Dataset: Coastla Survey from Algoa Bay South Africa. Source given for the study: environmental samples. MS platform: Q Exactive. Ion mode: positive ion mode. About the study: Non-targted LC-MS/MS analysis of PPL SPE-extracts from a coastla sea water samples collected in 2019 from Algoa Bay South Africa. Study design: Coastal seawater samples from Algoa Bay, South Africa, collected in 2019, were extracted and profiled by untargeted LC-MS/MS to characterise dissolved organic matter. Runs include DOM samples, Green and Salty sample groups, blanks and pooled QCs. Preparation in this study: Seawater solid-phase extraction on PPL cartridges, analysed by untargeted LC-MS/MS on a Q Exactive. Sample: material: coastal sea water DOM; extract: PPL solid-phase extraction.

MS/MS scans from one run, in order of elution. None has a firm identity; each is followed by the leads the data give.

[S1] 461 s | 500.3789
strong (>30%): 117.0912 [C6H13O2+] 131.0703 [C6H11O3+] 175.1329 [C9H19O3+]
medium (5-30%): 115.0756 [C6H11O2+] 117.0548 [C5H9O3+] 145.0859 [C7H13O3+] 233.1746 [C12H25O4+] 483.3530 [C24H51O9+ loss of NH3]
weak (<5%): 87.0446 97.0652 99.0808 [C6H11O+] 101.0965 157.1222 251.1852 291.2163 309.2267
Call: Likely PPG (8), CC(O)COC(C)COC(C)COC(C)COC(C)COC(C)COC(C)COC(C)CO (C24H50O9, [M+NH4]+). (p = 0.75).
Structure candidates for C24H50O9 [M+NH4]+, most likely first: 0.75 PPG (8), CC(O)COC(C)COC(C)COC(C)COC(C)COC(C)COC(C)COC(C)CO; 0.05 OCCCOCCCOCCCOCCCOCCCOCCCOCCCOCCCO; 0.04 CC(O)COC(C)COC(C)COC(C)COCC(C)OCC(C)OCC(C)OCC(C)O; 0.16 something else

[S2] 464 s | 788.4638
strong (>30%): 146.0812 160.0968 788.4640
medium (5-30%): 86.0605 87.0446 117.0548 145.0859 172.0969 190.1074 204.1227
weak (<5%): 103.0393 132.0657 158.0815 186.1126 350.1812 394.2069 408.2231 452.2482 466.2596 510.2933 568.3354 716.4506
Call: Small ions: 172.0969 C8H14NO3+, 160.0968 C7H14NO3+, 146.0812 C6H12NO3+, 145.0859 C7H13O3+, 117.0548 C5H9O3+, 86.0605 C4H8NO+.

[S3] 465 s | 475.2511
strong (>30%): 403.2302 [C18H36NaO8+ loss of C3H4O2] 475.2512 [precursor]
medium (5-30%): 103.0394 [C4H7O3+] 308.1938 331.2088 [C15H32NaO6+] 394.2307 440.2361
weak (<5%): 87.0446 129.0910 147.0441 148.0474 231.1376 232.1414 276.1677
Call: Ion C21H40NaO10+, likely [M+Na]+ of C21H40O10; structure open. (p = 0.79)

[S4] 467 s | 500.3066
strong (>30%): 117.0913 [C6H13O2+] 175.1329 [C9H19O3+]
medium (5-30%): 115.0757 [C6H11O2+] 117.0549 [C5H9O3+] 131.0704 [C6H11O3+] 145.0859 [C7H13O3+] 233.1747 [C12H25O4+] 483.3531
weak (<5%): 87.0447 97.0652 99.0809 [C6H11O+] 101.0965 157.1225 251.1852 291.2164 [C15H31O5+]
Call: Ion C22H46NO11+, likely [M+NH4]+ of C22H42O11; structure open. This scan alone may not settle the call. (p = 0.85)

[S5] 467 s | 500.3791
strong (>30%): 117.0913 [C6H13O2+] 175.1329 [C9H19O3+]
medium (5-30%): 99.0809 [C6H11O+] 115.0756 [C6H11O2+] 117.0549 [C5H9O3+] 131.0704 [C6H11O3+] 145.0859 [C7H13O3+] 233.1747 [C12H25O4+] 483.3532 [C24H51O9+ loss of NH3]
weak (<5%): 97.0652 101.0965 [C6H13O+] 157.1224 251.1851 291.2164
Call: Likely PPG (8), CC(O)COC(C)COC(C)COC(C)COC(C)COC(C)COC(C)COC(C)CO (C24H50O9, [M+NH4]+). Class: Organooxygen compounds. (p = 0.76).
Structure candidates for C24H50O9 [M+NH4]+, most likely first: 0.76 PPG (8), CC(O)COC(C)COC(C)COC(C)COC(C)COC(C)COC(C)COC(C)CO; 0.05 OCCCOCCCOCCCOCCCOCCCOCCCOCCCOCCCO; 0.04 CC(O)COC(C)COC(C)COC(C)COCC(C)OCC(C)OCC(C)OCC(C)O; 0.15 something else

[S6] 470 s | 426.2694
strong (>30%): 131.0704 [C6H11O3+] 145.0859 [C7H13O3+]
medium (5-30%): 103.0757 [C5H11O2+]
weak (<5%): 87.0446 [C4H7O2+] 101.0601 117.0912 189.1121
Call: Ion C19H40NO9+, likely [M+NH4]+ of C19H36O9; structure open. (p = 0.73)

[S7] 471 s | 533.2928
strong (>30%): 389.2508 [C18H38NaO7+] 461.2718 [C21H42NaO9+ loss of C3H4O2] 533.2932 [precursor]
weak (<5%): 331.2086
Call: Ion C24H46NaO11+, likely [M+Na]+ of C24H46O11; structure open. (p = 0.75)

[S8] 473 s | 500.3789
strong (>30%): 117.0912 [C6H13O2+] 175.1329 [C9H19O3+]
medium (5-30%): 99.0809 [C6H11O+] 115.0756 [C6H11O2+] 117.0549 [C5H9O3+] 131.0704 [C6H11O3+] 145.0858 [C7H13O3+] 233.1746 [C12H25O4+] 291.2164 483.3529 [C24H51O9+ loss of NH3]
weak (<5%): 97.0652 101.0965 [C6H13O+] 157.1222 251.1853
Call: Likely PPG (8), CC(O)COC(C)COC(C)COC(C)COC(C)COC(C)COC(C)COC(C)CO (C24H50O9, [M+NH4]+). (p = 0.75).
Structure candidates for C24H50O9 [M+NH4]+, most likely first: 0.75 PPG (8), CC(O)COC(C)COC(C)COC(C)COC(C)COC(C)COC(C)COC(C)CO; 0.05 OCCCOCCCOCCCOCCCOCCCOCCCOCCCOCCCO; 0.04 CC(O)COC(C)COC(C)COC(C)COCC(C)OCC(C)OCC(C)OCC(C)O; 0.16 something else

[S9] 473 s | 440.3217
strong (>30%): 115.0756 [C6H11O2+] 117.0913 [C6H13O2+] 173.1174 [C9H17O3+] 175.1330 [C9H19O3+]
medium (5-30%): 75.0447 [C3H7O2+] 81.0705 [C6H9+] 87.0447 [C4H7O2+] 95.0859 [C7H11+] 97.0653 [C6H9O+] 99.0809 [C6H11O+] 101.0601 [C5H9O2+] 101.0966 [C6H13O+] 107.0858 [C8H11+] 113.0600 [C6H9O2+] 117.0549 [C5H9O3+] 119.0859 [C9H11+] 131.0704 [C6H11O3+] 133.0860 [C6H13O3+] 133.1009 [C10H13+] 145.0859 [C7H13O3+] 191.1279 [C9H19O4+] 233.1752 [C12H25O4+] 249.1694 [C12H25O5+] 307.2116 [C15H31O6+] 387.2165 405.1833 405.2280 423.2940
Call: Ion C21H46NO8+, likely [M+NH4]+ of C21H42O8; structure open. (p = 0.88)

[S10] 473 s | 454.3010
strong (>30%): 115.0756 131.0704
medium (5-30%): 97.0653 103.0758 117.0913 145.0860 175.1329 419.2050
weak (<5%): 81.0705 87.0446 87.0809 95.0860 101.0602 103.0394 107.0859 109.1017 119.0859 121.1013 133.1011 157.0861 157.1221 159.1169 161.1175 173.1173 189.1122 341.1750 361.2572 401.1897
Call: Tentative formulas, best first: C21H44NO9+ (score 0.83, explains 86%). The first would be C21H40O9 as [M+NH4]+. Assuming C21H44NO9+: fragments: 175.1329 C9H19O3+, 145.0860 C7H13O3+, 131.0704 C6H11O3+, 117.0913 C6H13O2+, 115.0756 C6H11O2+, 103.0758 C5H11O2+, 97.0653 C6H9O+.

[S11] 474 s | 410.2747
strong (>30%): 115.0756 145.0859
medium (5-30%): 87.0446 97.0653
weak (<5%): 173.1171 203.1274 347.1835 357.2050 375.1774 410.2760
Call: Tentative formulas, best first: C19H40NO8+ (score 0.79, explains 65%). The first would be C19H36O8 as [M+NH4]+. Assuming C19H40NO8+: assigned ions: 145.0859 C7H13O3+, 115.0756 C6H11O2+, 97.0653 C6H9O+, 87.0446 C4H7O2+.

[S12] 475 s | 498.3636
strong (>30%): 115.0756 [C6H11O2+] 117.0913 [C6H13O2+] 131.0704 [C6H11O3+]
medium (5-30%): 97.0653 [C6H9O+] 117.0547 [C5H9O3+] 145.0859 [C7H13O3+] 173.1174 [C9H17O3+] 175.1329 [C9H19O3+] 233.1746 [C12H25O4+]
weak (<5%): 81.0705 87.0446 [C4H7O2+] 87.0810 93.0704 95.0497 95.0860 99.0808 [C6H11O+] 101.0602 101.0965 103.0395 103.0759 107.0859 121.1012 123.0806 132.0738 133.1010 157.1224 231.1584 405.2861
Call: Ion C24H52NO9+, likely [M+NH4]+ of C24H48O9; structure open. (p = 0.74)

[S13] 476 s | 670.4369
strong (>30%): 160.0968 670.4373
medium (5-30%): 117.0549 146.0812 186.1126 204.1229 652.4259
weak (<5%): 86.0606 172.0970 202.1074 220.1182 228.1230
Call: Tentative formulas, best first: C32H64NO13+ (score 0.71, explains 90%). Assuming C32H64NO13+: assigned ions: 652.4259 C32H62NO12+, 220.1182 C9H18NO5+, 204.1229 C9H18NO4+, 186.1126 C9H16NO3+, 160.0968 C7H14NO3+, 146.0812 C6H12NO3+, 117.0549 C5H9O3+, 86.0606 C4H8NO+.

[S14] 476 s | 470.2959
strong (>30%): 131.0704 [C6H11O3+]
medium (5-30%): 103.0757 [C5H11O2+] 117.0549 [C5H9O3+] 117.0912 [C6H13O2+] 145.0859 [C7H13O3+]
weak (<5%): 115.0756 175.1330 189.1122 [C9H17O4+]
Call: Ion C21H44NO10+, likely [M+NH4]+ of C21H40O10; structure open. This scan alone may not settle the call. (p = 0.80).
Structure candidates for C21H40O10 [M+NH4]+, most likely first: 0.14 C=COCCOCCOCCOCCOCCOCCOCCOCCC(=O)OCC; 0.86 something else

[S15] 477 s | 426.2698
strong (>30%): 101.0601 [C5H9O2+] 131.0704 [C6H11O3+] 145.0860 [C7H13O3+]
medium (5-30%): 87.0446 [C4H7O2+] 103.0757 [C5H11O2+] 117.0549 [C5H9O3+] 117.0912 [C6H13O2+]
weak (<5%): 85.0654 103.0394 115.0756 143.1066 175.1333 189.1122 [C9H17O4+] 391.2134
Call: Ion C19H40NO9+, likely [M+NH4]+ of C19H36O9; structure open. (p = 0.74)

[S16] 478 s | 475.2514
strong (>30%): 403.2303 [C18H36NaO8+ loss of C3H4O2] 475.2512 [precursor]
medium (5-30%): 331.2090 [C15H32NaO6+] 417.2456 [C19H38NaO8+ loss of C2H2O2]
weak (<5%): 81.0705 93.0704 95.0860 107.0859 109.0651 119.0859 121.1013 133.1014 135.0803 394.2321 440.2378
Call: Ion C21H40NaO10+, likely [M+Na]+ of C21H40O10; structure open. (p = 0.79)

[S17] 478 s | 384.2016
strong (>30%): 116.0708 [C5H10NO2+] 218.1022 [C9H16NO5+]
medium (5-30%): 88.0762 [C4H10NO+] 131.0703 [C6H11O3+] 146.0811 [C6H12NO3+] 158.0811 [C7H12NO3+] 173.0961 [C12H13O+] 174.0760 [C7H12NO4+] 175.1116 [C12H15O+] 200.0916 [C9H14NO4+] 205.1223 [C13H17O2+] 324.1803 [C17H26NO5+ loss of C2H4O2] 384.2016 [precursor]
weak (<5%): 100.0760 102.0553 130.0863 135.0804 186.0759 292.1541 [C16H22NO4+ loss of C3H8O3] 331.1898 349.2010 352.1757
Call: Ion C19H30NO7+, likely [M+H]+ of C19H29NO7; structure open. (p = 0.83)

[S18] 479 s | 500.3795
strong (>30%): 117.0913 [C6H13O2+] 175.1329 [C9H19O3+]
medium (5-30%): 99.0809 [C6H11O+] 101.0965 [C6H13O+] 115.0757 [C6H11O2+] 117.0549 [C5H9O3+] 131.0704 [C6H11O3+] 233.1746 [C12H25O4+] 483.3534 [C24H51O9+ loss of NH3]
weak (<5%): 81.0704 97.0653 [C6H9O+] 145.0859 157.1223 251.1853 291.2169
Call: Likely PPG (8), CC(O)COC(C)COC(C)COC(C)COC(C)COC(C)COC(C)COC(C)CO (C24H50O9, [M+NH4]+). (p = 0.76).
Structure candidates for C24H50O9 [M+NH4]+, most likely first: 0.76 PPG (8), CC(O)COC(C)COC(C)COC(C)COC(C)COC(C)COC(C)COC(C)CO; 0.05 OCCCOCCCOCCCOCCCOCCCOCCCOCCCOCCCO; 0.04 CC(O)COC(C)COC(C)COC(C)COCC(C)OCC(C)OCC(C)OCC(C)O; 0.15 something else

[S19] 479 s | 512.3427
strong (>30%): 115.0756 [C6H11O2+] 131.0704 [C6H11O3+]
medium (5-30%): 97.0653 [C6H9O+] 103.0757 [C5H11O2+] 117.0913 [C6H13O2+]
weak (<5%): 87.0447 87.0809 161.1174 175.1330 [C9H19O3+] 189.1121
Call: Best ion formula, uncertain: C24H50NO10+. (p = 0.59)
